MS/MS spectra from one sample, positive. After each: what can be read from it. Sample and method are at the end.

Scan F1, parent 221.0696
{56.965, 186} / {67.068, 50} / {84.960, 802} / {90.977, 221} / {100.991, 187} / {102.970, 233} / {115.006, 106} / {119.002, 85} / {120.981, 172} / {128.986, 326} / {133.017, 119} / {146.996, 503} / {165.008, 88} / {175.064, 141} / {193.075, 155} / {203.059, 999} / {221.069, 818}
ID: Probably not a sample metabolite as such: calcium adduct ion, CaC7H17O5+. RT = 1.0 min

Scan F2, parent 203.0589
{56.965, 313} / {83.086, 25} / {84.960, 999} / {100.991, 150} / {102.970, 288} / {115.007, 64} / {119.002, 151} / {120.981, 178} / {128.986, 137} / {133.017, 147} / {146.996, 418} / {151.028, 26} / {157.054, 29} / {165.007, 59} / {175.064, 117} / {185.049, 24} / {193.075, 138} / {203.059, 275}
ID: Probably not a sample metabolite as such: calcium adduct ion, CaC7H15O4+. RT = 1.0 min

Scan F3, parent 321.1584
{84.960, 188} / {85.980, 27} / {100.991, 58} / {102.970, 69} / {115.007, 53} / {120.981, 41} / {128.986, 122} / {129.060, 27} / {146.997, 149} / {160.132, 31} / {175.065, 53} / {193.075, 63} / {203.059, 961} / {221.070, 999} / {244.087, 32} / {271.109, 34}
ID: Probably not a sample metabolite as such: calcium adduct ion, CaC13H29O6+. RT = 1.0 min

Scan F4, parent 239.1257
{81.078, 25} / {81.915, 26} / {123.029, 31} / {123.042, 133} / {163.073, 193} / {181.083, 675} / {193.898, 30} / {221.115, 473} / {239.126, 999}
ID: C11H20NaO4+; most likely C11H20O4 as [M+Na]+. No structure assigned. RT = 2.3 min.
Fragment ions: 123.042 C5H8NaO2+ loss of C6H12O2; 163.073 C8H12NaO2+ loss of C3H8O2; 181.083 C8H14NaO3+ loss of C3H6O; 221.115 C11H18NaO3+ loss of H2O; 239.126 C11H20NaO4+ precursor

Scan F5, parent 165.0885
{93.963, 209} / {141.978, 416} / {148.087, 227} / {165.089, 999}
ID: Ion formula probably C8H14NaO2+. This scan alone may not settle the call. RT = 2.4 min

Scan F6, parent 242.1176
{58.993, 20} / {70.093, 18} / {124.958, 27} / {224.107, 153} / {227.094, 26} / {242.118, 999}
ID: Tentatively Mefenamic acid, Cc1cccc(Nc2ccccc2C(=O)O)c1C (C15H15NO2, [M+H]+). RT = 2.4 min.
Possible structures for C15H15NO2 [M+H]+ (probability): Mefenamic acid, Cc1cccc(Nc2ccccc2C(=O)O)c1C, p=0.51; not listed, p=0.49
Fragment ions: 224.107 C15H14NO+ loss of H2O; 227.094 C14H13NO2+•; 242.118 C15H16NO2+ precursor

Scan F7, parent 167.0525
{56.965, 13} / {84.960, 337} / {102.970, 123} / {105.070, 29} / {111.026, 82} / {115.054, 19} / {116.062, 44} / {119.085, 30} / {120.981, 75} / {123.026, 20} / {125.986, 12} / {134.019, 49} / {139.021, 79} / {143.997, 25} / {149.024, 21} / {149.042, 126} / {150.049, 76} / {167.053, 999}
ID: Ion formula C9H11OS+; adduct and structure open. This scan alone may not settle the call. RT = 2.4 min

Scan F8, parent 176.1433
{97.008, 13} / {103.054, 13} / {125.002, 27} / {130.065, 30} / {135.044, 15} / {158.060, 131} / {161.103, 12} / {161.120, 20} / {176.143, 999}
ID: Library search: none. No formula scored well. By mass alone: 103.054 C8H7+. RT = 2.5 min

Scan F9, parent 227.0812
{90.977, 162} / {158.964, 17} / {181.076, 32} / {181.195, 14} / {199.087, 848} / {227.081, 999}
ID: C13H11N2O2+; most likely C13H10N2O2 as [M+H]+. No structure assigned. RT = 2.5 min.
Fragment ions: 199.087 C12H11N2O+ loss of CO; 227.081 C13H11N2O2+ precursor

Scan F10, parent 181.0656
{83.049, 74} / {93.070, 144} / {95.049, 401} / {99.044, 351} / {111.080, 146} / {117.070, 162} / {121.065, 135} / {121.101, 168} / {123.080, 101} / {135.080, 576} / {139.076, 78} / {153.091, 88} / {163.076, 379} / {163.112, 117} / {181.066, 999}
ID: Ion formula probably C8H14NaOS+. Another ion of the same compound would help confirm this. RT = 2.6 min

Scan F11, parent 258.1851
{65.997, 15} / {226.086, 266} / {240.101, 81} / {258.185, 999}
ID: Ion formula probably C17H24NO+. RT = 2.7 min

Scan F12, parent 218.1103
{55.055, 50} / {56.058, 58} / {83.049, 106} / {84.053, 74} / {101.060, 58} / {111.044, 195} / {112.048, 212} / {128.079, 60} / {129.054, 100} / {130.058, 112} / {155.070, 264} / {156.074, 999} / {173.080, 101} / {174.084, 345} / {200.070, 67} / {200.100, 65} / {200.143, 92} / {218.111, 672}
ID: Ion formula C10H17O5+; adduct and structure open. The selected precursor is its M+1 isotope peak. RT = 2.8 min

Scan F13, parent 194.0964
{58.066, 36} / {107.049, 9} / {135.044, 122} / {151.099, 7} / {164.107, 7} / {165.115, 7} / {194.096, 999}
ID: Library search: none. No formula scored well. By mass alone: 58.066 C3H8N+. RT = 3.0 min

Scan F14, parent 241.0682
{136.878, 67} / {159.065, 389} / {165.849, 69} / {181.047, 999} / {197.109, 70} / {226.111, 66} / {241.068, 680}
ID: Tentatively triacetin, CC(=O)OCC(COC(C)=O)OC(C)=O (C9H14O6, [M+Na]+). RT = 3.0 min.
Possible structures for C9H14O6 [M+Na]+ (probability): triacetin, CC(=O)OCC(COC(C)=O)OC(C)=O, p=0.61; dimethyl 3-acetyloxypentanedioate, COC(=O)CC(CC(=O)OC)OC(C)=O, p=0.04; not listed, p=0.35
Fragment ions: 159.065 C7H11O4+ loss of C2H3NaO2; 181.047 C7H10NaO4+ loss of C2H4O2; 241.068 C9H14NaO6+ precursor

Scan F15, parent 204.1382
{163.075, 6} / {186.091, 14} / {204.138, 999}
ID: Ion formula probably C13H18NO+. Another ion of the same compound would help confirm this. RT = 3.1 min

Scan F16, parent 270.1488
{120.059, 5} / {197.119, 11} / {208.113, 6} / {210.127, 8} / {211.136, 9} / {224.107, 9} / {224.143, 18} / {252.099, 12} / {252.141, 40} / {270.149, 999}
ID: C17H20NO2+; most likely C17H19NO2 as [M+H]+. No structure assigned. RT = 3.1 min

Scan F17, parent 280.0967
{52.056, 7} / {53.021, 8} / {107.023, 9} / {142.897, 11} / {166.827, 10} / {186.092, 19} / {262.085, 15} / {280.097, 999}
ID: Ion formula probably C17H14NO3+. RT = 3.1 min

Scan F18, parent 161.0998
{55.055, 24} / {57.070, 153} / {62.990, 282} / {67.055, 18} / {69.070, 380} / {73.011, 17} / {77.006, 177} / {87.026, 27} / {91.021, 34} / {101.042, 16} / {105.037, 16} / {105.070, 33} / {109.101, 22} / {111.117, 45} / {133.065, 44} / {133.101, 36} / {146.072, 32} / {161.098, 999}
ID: C8H17OS+; most likely C8H16OS as [M+H]+. No structure assigned. RT = 3.2 min.
Possible structures for C8H16OS [M+H]+ (probability): 1-sulfinyloctane, CCCCCCCC=S=O, p=0.11; 3-butyl-1-oxido-2,3,4,5-tetrahydrothiophen-1-ium, CCCCC1CC[S+]([O-])C1, p=0.04; 2,4,6-trimethylthiane 1-oxide, CC1CC(C)S(=O)C(C)C1, p=0.04; not listed, p=0.81
Fragment ions: 55.055 C4H7+ loss of C4H10OS; 57.070 C4H9+ loss of C4H8OS; 62.990 CH3OS+ loss of C7H14; 67.055 C5H7+ loss of C3H10OS; 69.070 C5H9+ loss of C3H8OS; 73.011 C3H5S+ loss of C5H12O; 77.006 C2H5OS+ loss of C6H12; 87.026 C4H7S+ loss of C4H10O; 91.021 C3H7OS+ loss of C5H10; 101.042 C5H9S+ loss of C3H8O; 105.037 C4H9OS+ loss of C4H8; 109.101 C8H13+ loss of H4OS; 111.117 C8H15+ loss of H2OS; 161.098 C8H17OS+ precursor

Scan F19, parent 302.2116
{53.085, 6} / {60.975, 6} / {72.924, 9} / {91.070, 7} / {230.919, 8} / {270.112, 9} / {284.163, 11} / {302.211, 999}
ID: Ion formula probably C19H28NO2+. This scan alone may not settle the call. RT = 3.3 min

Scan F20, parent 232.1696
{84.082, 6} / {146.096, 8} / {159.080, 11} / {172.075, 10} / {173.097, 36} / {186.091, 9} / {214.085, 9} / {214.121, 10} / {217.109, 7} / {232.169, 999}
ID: C15H22NO+; most likely C15H21NO as [M+H]+. No structure assigned. RT = 3.4 min.
Possible structures for C15H21NO [M+H]+ (probability): Metazocine, CC1C2Cc3ccc(O)cc3C1(C)CCN2C, p=0.43; CCC12CCN(C)C(Cc3ccc(O)cc31)C2, p=0.04; not listed, p=0.53
Fragment ions: 146.096 C10H12N+ loss of C5H10O; 159.080 C11H11O+ loss of C4H11N; 173.097 C12H13O+ loss of C3H9N; 232.169 C15H22NO+ precursor

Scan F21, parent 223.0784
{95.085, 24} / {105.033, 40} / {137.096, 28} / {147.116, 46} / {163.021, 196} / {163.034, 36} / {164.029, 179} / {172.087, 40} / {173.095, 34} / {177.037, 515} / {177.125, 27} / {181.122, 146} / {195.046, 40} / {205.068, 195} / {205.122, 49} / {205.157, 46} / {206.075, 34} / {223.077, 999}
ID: C12H15O2S+; most likely C12H14O2S as [M+H]+. No structure assigned. RT = 3.4 min.
Fragment ions: 95.085 C7H11+ loss of C5H4O2S; 105.033 C7H5O+ loss of C5H10OS; 137.096 C9H13O+ loss of C3H2OS; 147.116 C11H15+ loss of CO2S; 163.021 C9H7OS+ loss of C3H8O; 164.029 C9H8OS+•; 173.095 C12H13O+ loss of H2OS; 177.037 C10H9OS+ loss of C2H6O; 195.046 C10H11O2S+ loss of C2H4; 205.068 C12H13OS+ loss of H2O; 223.077 C12H15O2S+ precursor

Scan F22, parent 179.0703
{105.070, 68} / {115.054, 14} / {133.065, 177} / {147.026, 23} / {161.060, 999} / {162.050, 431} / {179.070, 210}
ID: Tentatively 4-Methoxycinnamic acid, COc1ccc(C=CC(=O)O)cc1 (C10H10O3, [M+H]+). RT = 3.5 min.
Possible structures for C10H10O3 [M+H]+ (probability): 4-Methoxycinnamic acid, COc1ccc(C=CC(=O)O)cc1, p=0.65; not listed, p=0.35
Fragment ions: 105.070 C8H9+ loss of C2H2O3; 133.065 C9H9O+ loss of CH2O2; 161.060 C10H9O2+ loss of H2O; 179.070 C10H11O3+ precursor

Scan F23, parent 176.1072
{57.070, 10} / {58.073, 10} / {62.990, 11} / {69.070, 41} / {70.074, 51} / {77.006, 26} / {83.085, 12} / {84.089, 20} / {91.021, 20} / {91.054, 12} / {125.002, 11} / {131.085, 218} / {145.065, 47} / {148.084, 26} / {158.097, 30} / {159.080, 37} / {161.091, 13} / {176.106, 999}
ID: C11H14NO+; most likely C11H13NO as [M+H]+. No structure assigned. RT = 3.6 min.
Possible structures for C11H13NO [M+H]+ (probability): benzalamide, CC(=Cc1ccccc1)CC(N)=O, p=0.11; 4-methyl-1,2,4,5-tetrahydro-2-benzazepin-3-one, CC1Cc2ccccc2CNC1=O, p=0.03; not listed, p=0.86
Fragment ions: 57.070 C4H9+ loss of C7H5NO; 69.070 C5H9+ loss of C6H5NO; 83.085 C6H11+ loss of C5H3NO; 91.054 C7H7+ loss of C4H7NO; 131.085 C10H11+ loss of CH3NO; 145.065 C10H9O+ loss of CH5N; 158.097 C11H12N+ loss of H2O; 159.080 C11H11O+ loss of NH3; 176.106 C11H14NO+ precursor

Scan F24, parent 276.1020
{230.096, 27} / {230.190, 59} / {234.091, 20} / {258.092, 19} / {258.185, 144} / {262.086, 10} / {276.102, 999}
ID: Ion formula probably C18H14NO2+. RT = 3.6 min

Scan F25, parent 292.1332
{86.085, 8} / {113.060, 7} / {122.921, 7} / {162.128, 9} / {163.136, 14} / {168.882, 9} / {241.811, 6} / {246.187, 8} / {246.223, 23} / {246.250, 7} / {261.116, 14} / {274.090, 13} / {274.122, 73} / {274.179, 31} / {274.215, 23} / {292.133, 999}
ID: Ion formula probably C19H18NO2+. RT = 3.7 min

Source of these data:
Source given for the study: environmental samples
Mass spectrometer: Q Exactive
Preparation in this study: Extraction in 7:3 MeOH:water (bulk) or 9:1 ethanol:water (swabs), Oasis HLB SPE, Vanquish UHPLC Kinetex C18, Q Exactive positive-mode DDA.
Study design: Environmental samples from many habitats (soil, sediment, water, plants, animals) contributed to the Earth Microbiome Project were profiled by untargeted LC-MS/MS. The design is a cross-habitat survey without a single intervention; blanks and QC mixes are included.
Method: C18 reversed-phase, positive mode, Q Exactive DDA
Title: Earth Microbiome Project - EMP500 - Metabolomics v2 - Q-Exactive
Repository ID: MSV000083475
